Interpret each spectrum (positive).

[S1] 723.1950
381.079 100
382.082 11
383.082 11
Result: Ranked ion formulas (unconfirmed): C27H40NaO21+ 0.37. Elutes at 18 s.

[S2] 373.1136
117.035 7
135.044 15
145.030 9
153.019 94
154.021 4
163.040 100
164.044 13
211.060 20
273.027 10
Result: Tentative composition C16H21O10+. Confidence 0.80. Elutes at 123 s.
Peak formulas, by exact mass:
135.044: C8H7O2+
145.030: C9H5O2+
153.019: C7H5O4+
163.040: C9H7O3+
211.060: C10H11O5+ loss of C6H10O5
Structure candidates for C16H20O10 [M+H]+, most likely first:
O=C(C=Cc1ccc(O)c(O)c1)OCC(O)C1OC(O)(CO)C(O)C1O, p=0.10
O=C(C=Cc1ccc(O)c(O)c1)C(O)C(O)C(O)C(O)C(O)C(=O)CO, p=0.05
none of these, p=0.85

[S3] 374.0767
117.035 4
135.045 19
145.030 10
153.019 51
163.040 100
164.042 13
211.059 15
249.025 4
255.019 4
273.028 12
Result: Ranked ion formulas (unconfirmed): C15H15F3N3O3S+ 0.70. The first would be C15H14F3N3O3S as [M+H]+. Assuming C15H15F3N3O3S+: fragment formulas: 255.019 C11H6F3N2S+, 153.019 C5H7F2OS+. Elutes at 125 s.

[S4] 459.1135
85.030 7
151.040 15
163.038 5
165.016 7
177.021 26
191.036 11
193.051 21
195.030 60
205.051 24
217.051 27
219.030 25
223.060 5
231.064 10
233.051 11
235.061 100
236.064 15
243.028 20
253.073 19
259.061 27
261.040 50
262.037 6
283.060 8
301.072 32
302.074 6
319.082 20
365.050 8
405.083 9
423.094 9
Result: Tentative composition C19H23O13+. Confidence 0.70. Elutes at 167 s.
Peak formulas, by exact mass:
85.030: C4H5O2+
151.040: C8H7O3+
163.038: C9H7O3+
193.051: C10H9O4+
195.030: C9H7O5+
205.051: C11H9O4+
217.051: C12H9O4+
219.030: C11H7O5+
223.060: C11H11O5+
233.051: C5H13O10+
235.061: C12H11O5+
243.028: C13H7O5+
259.061: C14H11O5+
261.040: C13H9O6+ loss of C6H14O7
283.060: C16H11O5+ loss of C3H12O8
301.072: C16H13O6+ loss of C3H10O7
319.082: C16H15O7+ loss of C3H8O6
365.050: C16H13O10+ loss of C3H10O3
405.083: C19H17O10+ loss of 3 H2O
423.094: C19H19O11+ loss of 2 H2O

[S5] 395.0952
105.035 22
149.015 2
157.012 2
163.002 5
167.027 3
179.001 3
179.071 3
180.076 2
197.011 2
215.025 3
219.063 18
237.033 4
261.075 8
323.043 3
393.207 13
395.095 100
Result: Ion formula C16H20NaO10+; adduct and structure open. Elutes at 175 s.

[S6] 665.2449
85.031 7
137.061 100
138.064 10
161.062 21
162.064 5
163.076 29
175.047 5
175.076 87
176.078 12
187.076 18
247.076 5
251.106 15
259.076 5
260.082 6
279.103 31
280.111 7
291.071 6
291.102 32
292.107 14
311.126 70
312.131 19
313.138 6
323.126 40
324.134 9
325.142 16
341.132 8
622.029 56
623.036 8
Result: [M+H-H2O]+ of C32H42O16; a weak lead is COc1cc(C2Oc3c(OC)cc(C=CCOC4OC(CO)C(O)C(O)C4O)cc3C2CO)ccc1OC1OC(CO)C(O)C(O)C1O or something close to it. Class: 2-arylbenzofuran flavonoids. Confidence 0.52. Elutes at 189 s.
Peak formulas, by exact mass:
137.061: C8H9O2+
163.076: C10H11O2+
175.076: C11H11O2+
187.076: C12H11O2+
247.076: C17H11O2+
251.106: C17H15O2+
259.076: C18H11O2+
279.103: C18H15O3+
291.071: C11H15O9+
291.102: C19H15O3+
311.126: C19H19O4+
325.142: C20H21O4+
341.132: C27H17+

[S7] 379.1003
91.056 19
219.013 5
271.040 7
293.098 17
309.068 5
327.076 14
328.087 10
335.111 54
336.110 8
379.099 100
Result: [M+Na]+ of C16H20O9; a weak lead is O=C(O)CC(=O)OCC1OC(OCc2ccccc2)C(O)C(O)C1O or something close to it. Elutes at 191 s.

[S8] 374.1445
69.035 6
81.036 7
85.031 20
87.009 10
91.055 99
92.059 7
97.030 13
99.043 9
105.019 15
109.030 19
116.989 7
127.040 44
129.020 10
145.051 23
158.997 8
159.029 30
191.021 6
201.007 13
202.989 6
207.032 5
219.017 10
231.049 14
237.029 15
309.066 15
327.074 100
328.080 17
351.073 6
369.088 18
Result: Ion formula C16H24NO9+; adduct and structure open. Elutes at 191 s.

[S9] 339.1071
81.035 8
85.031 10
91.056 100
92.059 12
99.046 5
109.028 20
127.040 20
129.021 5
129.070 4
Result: Tentative composition C16H19O8+. A better scan would help confirm this. Elutes at 191 s.

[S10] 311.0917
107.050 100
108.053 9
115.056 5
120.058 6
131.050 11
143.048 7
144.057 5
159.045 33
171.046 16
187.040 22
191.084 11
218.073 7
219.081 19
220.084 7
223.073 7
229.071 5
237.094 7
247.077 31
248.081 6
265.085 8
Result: C18H15O5+; most likely C18H14O5 as [M+H]+. No structure assigned. Confidence 0.80. Elutes at 196 s.
Peak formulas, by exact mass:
107.050: C7H7O+
131.050: C9H7O+ loss of C9H8O4
159.045: C10H7O2+ loss of C8H8O3
187.040: C11H7O3+ loss of C7H8O2
219.081: C16H11O+ loss of C2H4O4
247.077: C17H11O2+ loss of CH2O2 + H2O
265.085: C17H13O3+ loss of CH2O2

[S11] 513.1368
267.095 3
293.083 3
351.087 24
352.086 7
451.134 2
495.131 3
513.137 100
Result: Tentative composition C24H26NaO11+. Confidence 0.72. Elutes at 196 s.
Peak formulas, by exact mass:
451.134: C23H24NaO8+ loss of CH2O3
513.137: C24H26NaO11+ precursor

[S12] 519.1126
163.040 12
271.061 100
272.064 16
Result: Likely O=C(O)CC(=O)OCC1OC(Oc2cc(O)c3c(=O)cc(-c4ccc(O)cc4)oc3c2)C(O)C(O)C1O or a close isomer (C24H22O13, [M+H]+). Confidence 0.82. Elutes at 235 s.
Peak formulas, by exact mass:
271.061: C15H11O5+

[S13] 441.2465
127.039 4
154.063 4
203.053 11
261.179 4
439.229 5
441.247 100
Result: Tentative composition C21H38NaO8+. A better scan would help confirm this. Confidence 0.61. Elutes at 241 s.
Peak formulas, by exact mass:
127.039: C6H7O3+
154.063: C8H10O3+•
203.053: C6H12NaO6+
441.247: C21H38NaO8+ precursor
Structure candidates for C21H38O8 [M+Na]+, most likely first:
C=CC(C)(O)CCC=C(C)CCC(O)C(C)(C)OC1OC(CO)C(O)C(O)C1O, p=0.06
C=CC(C)(O)CCC(C)=CCCC(O)C(C)(C)OC1OC(CO)C(O)C(O)C1O, p=0.04
none of these, p=0.90

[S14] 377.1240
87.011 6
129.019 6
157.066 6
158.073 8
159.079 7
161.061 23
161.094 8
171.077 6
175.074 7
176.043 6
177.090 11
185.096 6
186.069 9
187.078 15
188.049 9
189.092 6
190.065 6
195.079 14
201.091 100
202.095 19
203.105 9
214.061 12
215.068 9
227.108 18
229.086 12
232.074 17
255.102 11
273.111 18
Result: C19H21O8+; most likely C19H20O8 as [M+H]+. No structure assigned. Confidence 0.76. Elutes at 245 s.
Peak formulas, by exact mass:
129.019: C5H5O4+
157.066: C11H9O+
161.061: C10H9O2+
177.090: C11H13O2+
185.096: C13H13O+ loss of C6H8O7
189.092: C12H13O2+ loss of C7H8O6
201.091: C13H13O2+ loss of C6H8O6
214.061: C13H10O3+•
227.108: C15H15O2+ loss of C4H6O6
229.086: C14H13O3+ loss of C5H8O5
232.074: C13H12O4+•
255.102: C16H15O3+ loss of C3H6O5

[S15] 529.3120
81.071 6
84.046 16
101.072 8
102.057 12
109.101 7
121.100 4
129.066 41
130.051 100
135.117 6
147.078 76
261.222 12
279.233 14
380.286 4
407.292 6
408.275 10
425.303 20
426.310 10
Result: Tentative composition C26H45N2O9+. Elutes at 292 s.

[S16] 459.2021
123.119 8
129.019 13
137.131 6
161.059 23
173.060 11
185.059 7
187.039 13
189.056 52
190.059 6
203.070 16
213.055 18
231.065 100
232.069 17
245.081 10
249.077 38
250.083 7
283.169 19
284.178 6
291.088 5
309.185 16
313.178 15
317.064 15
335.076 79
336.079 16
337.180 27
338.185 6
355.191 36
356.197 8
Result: Tentative composition C25H31O8+. Confidence 0.53. Elutes at 302 s.
Peak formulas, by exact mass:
129.019: C5H5O4+
161.059: C10H9O2+
173.060: C11H9O2+
187.039: C11H7O3+
189.056: C11H9O3+
203.070: C12H11O3+
213.055: C13H9O3+
231.065: C13H11O4+
245.081: C14H13O4+
249.077: C13H13O5+
283.169: C19H23O2+ loss of C6H8O6
291.088: C15H15O6+ loss of C10H16O2
309.185: C21H25O2+ loss of C4H6O6
313.178: C20H25O3+ loss of C5H6O5
317.064: C16H13O7+ loss of C9H18O
335.076: C16H15O8+ loss of C9H16
337.180: C22H25O3+ loss of C3H6O5
355.191: C22H27O4+ loss of C3H4O4

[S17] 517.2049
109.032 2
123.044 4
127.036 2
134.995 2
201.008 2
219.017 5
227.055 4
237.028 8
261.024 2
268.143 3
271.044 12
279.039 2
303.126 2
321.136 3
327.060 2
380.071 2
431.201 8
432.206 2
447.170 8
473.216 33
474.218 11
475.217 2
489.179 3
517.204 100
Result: C25H34NaO10+; most likely C25H34O10 as [M+Na]+. No structure assigned. Confidence 0.88. Elutes at 302 s.
Peak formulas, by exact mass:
123.044: C7H7O2+
127.036: C4H8NaO3+
227.055: C10H11O6+
261.024: C9H9O9+
473.216: C24H34NaO8+ loss of CO2
517.204: C25H34NaO10+ precursor

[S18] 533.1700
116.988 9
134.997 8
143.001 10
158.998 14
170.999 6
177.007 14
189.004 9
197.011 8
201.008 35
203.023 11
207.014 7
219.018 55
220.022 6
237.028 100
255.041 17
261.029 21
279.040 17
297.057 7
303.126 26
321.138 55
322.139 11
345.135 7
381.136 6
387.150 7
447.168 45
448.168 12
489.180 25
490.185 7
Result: Mass differences fit CO2 to 489.180, C3H2O3 to 447.168. Elutes at 303 s.

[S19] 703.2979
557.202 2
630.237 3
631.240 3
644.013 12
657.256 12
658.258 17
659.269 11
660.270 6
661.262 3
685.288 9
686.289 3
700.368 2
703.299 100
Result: Mass differences fit H2O to 685.288, C2H6O to 657.256. Elutes at 357 s.

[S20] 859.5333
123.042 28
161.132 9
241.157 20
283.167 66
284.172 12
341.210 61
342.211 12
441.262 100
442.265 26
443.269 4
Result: Tentative composition C50H76NaO10+. Class: Prenol lipids. Confidence 0.80. Elutes at 458 s.
Peak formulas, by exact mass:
123.042: C5H8NaO2+
161.132: C12H17+
283.167: C17H24NaO2+

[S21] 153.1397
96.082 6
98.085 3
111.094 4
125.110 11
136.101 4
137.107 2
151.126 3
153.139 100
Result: Tentative composition C9H17N2+. A better scan would help confirm this. Elutes at 727 s.

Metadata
Source given for the study: food metagenome
Instrument: maXis
Preparation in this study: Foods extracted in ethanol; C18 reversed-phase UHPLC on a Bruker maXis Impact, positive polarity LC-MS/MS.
Sample metadata: method: C18 RP-UHPLC, positive mode, maXis Impact; extract: ethanol; dose: 25x dilution; material: food
Data set: FOOD Project - Plate 1
